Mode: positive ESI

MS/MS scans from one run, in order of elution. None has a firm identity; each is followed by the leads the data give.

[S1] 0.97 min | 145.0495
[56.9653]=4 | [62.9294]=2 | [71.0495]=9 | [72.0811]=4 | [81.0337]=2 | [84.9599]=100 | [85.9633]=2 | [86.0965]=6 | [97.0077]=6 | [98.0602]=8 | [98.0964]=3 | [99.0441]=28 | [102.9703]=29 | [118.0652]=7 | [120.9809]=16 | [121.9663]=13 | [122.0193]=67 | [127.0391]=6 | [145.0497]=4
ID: Ion formula probably C6H9O4+. This scan alone may not settle the call. Some main peaks are unassigned, so the spectrum may be mixed.

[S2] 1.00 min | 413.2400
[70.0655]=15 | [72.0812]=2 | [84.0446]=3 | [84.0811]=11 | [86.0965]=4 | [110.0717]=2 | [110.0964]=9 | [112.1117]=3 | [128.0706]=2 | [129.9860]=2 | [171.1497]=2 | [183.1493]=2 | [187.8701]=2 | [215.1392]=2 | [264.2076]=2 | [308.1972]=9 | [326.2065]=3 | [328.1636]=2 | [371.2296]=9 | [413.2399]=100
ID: Ion formula probably C19H33N4O6+. This ion alone may not settle the call. Confidence 0.56.
Annotated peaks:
70.0655 C4H8N+
72.0812 C4H10N+
84.0446 C4H6NO+
84.0811 C5H10N+
86.0965 C5H12N+
110.0717 C5H8N3+
110.0964 C7H12N+
112.1117 C7H14N+
128.0706 C6H10NO2+
171.1497 C9H19N2O+
183.1493 C10H19N2O+
215.1392 C10H19N2O3+
264.2076 C15H26N3O+
308.1972 C16H26N3O3+
326.2065 C16H28N3O4+
328.1636 C15H24N2O6+•
371.2296 C17H31N4O5+
413.2399 C19H33N4O6+ precursor

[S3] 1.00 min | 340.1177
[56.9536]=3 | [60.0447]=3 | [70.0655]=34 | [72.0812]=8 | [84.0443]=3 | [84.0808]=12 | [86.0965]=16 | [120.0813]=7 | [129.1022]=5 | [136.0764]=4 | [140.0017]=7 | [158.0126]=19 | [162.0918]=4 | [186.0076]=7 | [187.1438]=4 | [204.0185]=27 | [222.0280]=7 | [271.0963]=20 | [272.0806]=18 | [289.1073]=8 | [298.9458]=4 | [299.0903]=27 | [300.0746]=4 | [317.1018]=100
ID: Small ions: 120.0813 C8H10N+, 86.0965 C5H12N+, 84.0808 C5H10N+, 72.0812 C4H10N+, 70.0655 C4H8N+. No confident formula. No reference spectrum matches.
